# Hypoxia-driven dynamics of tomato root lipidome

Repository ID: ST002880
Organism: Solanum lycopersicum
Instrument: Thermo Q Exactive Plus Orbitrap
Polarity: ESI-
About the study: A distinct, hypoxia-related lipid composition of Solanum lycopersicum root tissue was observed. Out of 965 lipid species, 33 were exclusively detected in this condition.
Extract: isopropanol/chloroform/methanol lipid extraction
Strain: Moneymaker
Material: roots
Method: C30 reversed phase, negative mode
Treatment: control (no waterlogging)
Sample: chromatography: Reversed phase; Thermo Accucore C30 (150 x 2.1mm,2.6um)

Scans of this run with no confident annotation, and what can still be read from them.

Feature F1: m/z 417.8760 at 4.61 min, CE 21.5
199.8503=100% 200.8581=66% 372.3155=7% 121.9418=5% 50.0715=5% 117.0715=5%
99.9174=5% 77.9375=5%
Reads as inorganic or metal-containing ion.

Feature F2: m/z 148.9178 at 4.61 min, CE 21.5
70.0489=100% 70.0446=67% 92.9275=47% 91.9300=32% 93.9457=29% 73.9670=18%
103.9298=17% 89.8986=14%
Reads as inorganic or metal-containing ion. A better scan would help confirm this.

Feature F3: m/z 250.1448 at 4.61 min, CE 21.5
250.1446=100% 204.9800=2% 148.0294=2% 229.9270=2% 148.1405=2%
Reads as inorganic or metal-containing ion. A better scan would help confirm this.

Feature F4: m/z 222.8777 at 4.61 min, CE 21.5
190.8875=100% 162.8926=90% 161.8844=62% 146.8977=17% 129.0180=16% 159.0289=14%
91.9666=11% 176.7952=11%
Reads as inorganic or metal-containing ion.

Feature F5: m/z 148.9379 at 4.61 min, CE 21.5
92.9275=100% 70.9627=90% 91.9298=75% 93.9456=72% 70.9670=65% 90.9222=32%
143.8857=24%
Reads as inorganic or metal-containing ion. The spectrum may be mixed.

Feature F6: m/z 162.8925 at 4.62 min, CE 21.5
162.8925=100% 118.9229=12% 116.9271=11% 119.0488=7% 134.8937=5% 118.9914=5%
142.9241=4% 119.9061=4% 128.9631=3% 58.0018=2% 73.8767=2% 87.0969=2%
Reads as inorganic or metal-containing ion. A better scan would help confirm this.

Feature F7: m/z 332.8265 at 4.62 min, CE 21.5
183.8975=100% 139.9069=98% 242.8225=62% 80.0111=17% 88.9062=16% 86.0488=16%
Reads as inorganic or metal-containing ion.

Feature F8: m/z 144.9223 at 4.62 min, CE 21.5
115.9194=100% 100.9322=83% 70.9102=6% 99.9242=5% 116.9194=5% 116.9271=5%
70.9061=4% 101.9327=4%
Reads as inorganic or metal-containing ion.

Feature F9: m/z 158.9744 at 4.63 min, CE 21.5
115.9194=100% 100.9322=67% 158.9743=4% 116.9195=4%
Reads as inorganic or metal-containing ion.

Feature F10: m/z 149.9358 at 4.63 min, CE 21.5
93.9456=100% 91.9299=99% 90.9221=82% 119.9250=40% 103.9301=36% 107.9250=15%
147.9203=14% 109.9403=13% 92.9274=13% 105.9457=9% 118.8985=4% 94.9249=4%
Reads as inorganic or metal-containing ion.

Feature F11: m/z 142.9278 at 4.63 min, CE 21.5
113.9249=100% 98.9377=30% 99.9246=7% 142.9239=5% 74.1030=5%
Reads as inorganic or metal-containing ion.

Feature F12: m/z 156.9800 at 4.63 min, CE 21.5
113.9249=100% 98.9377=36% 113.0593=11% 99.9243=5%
Reads as inorganic or metal-containing ion.

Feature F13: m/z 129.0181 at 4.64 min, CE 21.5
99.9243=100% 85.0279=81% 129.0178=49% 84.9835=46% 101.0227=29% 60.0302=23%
Reads as inorganic or metal-containing ion. The spectrum may be mixed.

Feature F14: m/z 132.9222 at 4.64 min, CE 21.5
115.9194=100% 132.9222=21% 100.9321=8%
Reads as inorganic or metal-containing ion. A better scan would help confirm this.

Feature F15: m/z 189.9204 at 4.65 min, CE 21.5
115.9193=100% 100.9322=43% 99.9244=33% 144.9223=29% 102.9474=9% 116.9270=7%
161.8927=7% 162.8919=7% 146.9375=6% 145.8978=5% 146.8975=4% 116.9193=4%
Reads as inorganic or metal-containing ion.

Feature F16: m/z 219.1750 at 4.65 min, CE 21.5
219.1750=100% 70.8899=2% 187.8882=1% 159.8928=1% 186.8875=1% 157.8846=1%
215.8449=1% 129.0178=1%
Reads as inorganic or metal-containing ion. A better scan would help confirm this.

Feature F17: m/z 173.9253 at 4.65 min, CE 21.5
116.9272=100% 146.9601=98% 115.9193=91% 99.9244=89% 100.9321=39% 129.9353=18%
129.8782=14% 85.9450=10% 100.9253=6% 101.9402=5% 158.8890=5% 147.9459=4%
Reads as inorganic or metal-containing ion.

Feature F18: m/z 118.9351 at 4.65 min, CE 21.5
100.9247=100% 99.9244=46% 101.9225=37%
Reads as inorganic or metal-containing ion. A better scan would help confirm this. The spectrum may be mixed.

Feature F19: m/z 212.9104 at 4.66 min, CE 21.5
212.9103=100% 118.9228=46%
Reads as inorganic or metal-containing ion.

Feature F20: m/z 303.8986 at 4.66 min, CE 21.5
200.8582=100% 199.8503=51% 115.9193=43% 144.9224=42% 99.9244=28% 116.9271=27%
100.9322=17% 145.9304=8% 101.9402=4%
Reads as inorganic or metal-containing ion.

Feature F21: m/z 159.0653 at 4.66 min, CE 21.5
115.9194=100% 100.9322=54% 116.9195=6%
Reads as inorganic or metal-containing ion. The spectrum may be mixed.

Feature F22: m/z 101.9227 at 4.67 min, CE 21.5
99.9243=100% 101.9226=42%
Reads as inorganic or metal-containing ion. A better scan would help confirm this. The spectrum may be mixed.

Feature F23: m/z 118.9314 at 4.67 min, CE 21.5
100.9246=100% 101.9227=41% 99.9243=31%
Reads as inorganic or metal-containing ion. The spectrum may be mixed.

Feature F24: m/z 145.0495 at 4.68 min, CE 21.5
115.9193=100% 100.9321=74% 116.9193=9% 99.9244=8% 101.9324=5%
Reads as inorganic or metal-containing ion. The spectrum may be mixed.

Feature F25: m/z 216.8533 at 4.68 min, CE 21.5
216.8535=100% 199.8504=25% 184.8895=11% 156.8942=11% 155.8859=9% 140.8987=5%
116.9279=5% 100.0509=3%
Reads as inorganic or metal-containing ion.

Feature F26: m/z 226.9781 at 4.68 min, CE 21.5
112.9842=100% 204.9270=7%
Reads as inorganic or metal-containing ion. A better scan would help confirm this.

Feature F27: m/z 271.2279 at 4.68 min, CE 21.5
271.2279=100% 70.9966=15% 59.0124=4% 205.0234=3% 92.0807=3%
Ion formula probably C16H31O3-.

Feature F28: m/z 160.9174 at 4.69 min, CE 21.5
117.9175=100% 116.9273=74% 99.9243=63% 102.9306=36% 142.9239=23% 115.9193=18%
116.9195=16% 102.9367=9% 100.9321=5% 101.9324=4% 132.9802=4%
Reads as inorganic or metal-containing ion. The spectrum may be mixed.

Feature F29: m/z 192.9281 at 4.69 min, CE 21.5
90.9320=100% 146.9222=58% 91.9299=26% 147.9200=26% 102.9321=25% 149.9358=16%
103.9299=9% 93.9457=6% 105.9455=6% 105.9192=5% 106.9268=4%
Reads as inorganic or metal-containing ion.
